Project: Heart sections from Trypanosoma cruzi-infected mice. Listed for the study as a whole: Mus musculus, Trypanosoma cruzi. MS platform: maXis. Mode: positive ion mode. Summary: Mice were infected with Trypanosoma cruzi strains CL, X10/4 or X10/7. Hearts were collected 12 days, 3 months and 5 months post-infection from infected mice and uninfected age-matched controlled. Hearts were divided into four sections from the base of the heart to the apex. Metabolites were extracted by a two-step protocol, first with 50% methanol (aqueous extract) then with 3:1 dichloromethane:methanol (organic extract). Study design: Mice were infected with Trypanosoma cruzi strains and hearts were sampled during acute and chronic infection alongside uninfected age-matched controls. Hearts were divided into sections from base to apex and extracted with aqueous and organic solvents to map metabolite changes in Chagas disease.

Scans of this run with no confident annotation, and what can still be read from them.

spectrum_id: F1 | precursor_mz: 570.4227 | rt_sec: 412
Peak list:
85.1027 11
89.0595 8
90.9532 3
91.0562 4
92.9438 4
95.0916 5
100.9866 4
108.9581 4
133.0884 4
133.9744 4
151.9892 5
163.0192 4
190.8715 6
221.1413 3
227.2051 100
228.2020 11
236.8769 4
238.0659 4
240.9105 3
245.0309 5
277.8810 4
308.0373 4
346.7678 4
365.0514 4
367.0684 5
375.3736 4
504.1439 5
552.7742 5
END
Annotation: Ion formula probably C28H60NO10+. Some main peaks are unassigned, so the spectrum may be mixed.

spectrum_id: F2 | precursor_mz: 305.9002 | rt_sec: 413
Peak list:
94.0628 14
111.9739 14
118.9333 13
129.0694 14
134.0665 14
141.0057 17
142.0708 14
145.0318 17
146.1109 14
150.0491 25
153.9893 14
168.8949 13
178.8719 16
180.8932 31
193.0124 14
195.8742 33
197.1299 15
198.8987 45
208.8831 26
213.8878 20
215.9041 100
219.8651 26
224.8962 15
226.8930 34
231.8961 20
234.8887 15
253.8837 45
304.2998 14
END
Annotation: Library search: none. Candidate ion formulas, none certain: C7H5BrN3O2S2+, score 0.18.

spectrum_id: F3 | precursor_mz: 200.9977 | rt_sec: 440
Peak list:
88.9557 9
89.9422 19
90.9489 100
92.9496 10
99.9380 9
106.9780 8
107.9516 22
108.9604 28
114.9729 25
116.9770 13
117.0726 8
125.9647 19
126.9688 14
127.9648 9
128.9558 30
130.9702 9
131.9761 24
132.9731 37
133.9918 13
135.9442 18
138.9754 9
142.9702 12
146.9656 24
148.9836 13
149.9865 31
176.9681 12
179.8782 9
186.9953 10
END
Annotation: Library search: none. No confident formula. Precursor loses 3 H2O to 146.9656, C2H5NO2 to 125.9647.

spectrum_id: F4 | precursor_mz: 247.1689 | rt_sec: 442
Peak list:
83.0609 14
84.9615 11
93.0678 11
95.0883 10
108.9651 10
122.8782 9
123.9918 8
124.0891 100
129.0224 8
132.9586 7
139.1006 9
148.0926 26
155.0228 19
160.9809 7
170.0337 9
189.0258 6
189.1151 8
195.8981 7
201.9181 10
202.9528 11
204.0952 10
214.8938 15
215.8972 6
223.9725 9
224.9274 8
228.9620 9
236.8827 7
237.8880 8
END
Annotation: Ion formula probably C16H23O2+. Some main peaks are unassigned, so the spectrum may be mixed.

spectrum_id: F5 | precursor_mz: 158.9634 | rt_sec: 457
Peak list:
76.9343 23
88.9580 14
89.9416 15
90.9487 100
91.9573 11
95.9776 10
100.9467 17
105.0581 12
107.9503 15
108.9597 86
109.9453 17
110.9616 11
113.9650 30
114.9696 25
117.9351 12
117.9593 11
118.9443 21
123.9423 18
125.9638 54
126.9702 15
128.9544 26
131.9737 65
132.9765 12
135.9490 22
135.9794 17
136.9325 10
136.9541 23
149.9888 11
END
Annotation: Likely inorganic or metal-containing ion. This scan alone may not settle the call.

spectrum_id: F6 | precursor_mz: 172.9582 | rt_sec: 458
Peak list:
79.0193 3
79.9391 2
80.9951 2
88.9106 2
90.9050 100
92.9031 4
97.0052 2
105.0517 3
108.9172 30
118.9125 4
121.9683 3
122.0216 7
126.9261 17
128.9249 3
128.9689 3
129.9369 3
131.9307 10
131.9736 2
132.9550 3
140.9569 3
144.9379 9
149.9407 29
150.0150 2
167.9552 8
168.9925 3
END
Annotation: Likely inorganic or metal-containing ion.

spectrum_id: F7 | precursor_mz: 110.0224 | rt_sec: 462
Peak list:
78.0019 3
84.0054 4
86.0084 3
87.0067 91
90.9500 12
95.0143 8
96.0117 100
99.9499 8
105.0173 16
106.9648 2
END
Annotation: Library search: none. No confident formula.

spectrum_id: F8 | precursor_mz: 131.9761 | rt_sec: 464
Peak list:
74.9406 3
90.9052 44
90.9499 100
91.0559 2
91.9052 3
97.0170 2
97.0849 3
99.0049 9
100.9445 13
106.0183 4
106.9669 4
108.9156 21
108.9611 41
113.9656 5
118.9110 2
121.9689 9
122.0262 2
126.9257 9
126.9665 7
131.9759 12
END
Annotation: Likely inorganic or metal-containing ion.

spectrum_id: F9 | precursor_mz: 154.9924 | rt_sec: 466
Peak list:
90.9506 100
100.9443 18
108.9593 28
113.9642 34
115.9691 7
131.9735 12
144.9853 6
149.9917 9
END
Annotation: Likely inorganic or metal-containing ion.

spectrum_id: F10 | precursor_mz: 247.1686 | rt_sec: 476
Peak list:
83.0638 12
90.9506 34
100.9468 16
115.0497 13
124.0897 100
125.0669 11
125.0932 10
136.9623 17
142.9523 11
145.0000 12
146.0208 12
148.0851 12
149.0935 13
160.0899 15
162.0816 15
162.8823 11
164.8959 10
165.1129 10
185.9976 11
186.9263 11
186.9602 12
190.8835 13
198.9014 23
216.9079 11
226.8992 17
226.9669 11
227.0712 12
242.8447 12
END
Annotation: Ion formula probably C12H19N6+. The call may need more than this one scan. Some main peaks are unassigned, so the spectrum may be mixed.

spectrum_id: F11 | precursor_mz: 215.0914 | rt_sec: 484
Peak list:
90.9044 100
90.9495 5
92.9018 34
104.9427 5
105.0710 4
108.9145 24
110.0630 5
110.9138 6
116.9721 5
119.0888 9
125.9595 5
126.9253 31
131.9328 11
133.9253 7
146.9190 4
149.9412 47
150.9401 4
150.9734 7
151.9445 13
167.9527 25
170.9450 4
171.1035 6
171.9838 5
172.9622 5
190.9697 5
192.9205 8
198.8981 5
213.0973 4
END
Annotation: Likely inorganic or metal-containing ion.

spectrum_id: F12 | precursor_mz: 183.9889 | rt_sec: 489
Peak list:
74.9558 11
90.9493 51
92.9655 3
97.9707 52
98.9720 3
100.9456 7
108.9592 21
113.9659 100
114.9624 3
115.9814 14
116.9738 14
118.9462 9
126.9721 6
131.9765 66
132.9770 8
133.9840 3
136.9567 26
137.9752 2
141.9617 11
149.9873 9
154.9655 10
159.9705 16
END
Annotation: Likely inorganic or metal-containing ion.

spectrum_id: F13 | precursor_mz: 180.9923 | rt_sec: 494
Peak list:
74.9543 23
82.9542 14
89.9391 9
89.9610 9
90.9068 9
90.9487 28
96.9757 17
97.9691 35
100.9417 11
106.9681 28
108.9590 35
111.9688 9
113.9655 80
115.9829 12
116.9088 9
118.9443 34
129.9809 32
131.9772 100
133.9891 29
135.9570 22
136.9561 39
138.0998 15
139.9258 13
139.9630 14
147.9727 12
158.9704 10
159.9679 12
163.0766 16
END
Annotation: Likely inorganic or metal-containing ion.

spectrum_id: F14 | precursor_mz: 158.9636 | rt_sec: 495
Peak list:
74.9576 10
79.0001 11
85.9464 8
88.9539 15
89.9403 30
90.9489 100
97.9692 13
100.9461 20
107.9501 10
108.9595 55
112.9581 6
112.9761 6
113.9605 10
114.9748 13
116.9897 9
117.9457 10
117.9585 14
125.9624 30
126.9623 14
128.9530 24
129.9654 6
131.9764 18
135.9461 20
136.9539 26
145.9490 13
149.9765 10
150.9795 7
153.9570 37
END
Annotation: Likely inorganic or metal-containing ion.

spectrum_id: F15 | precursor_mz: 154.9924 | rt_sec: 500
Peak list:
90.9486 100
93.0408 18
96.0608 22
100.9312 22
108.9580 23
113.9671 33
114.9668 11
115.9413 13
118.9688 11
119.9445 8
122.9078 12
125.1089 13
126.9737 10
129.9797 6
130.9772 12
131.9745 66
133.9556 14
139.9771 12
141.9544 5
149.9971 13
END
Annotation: Likely inorganic or metal-containing ion. This scan alone may not settle the call.
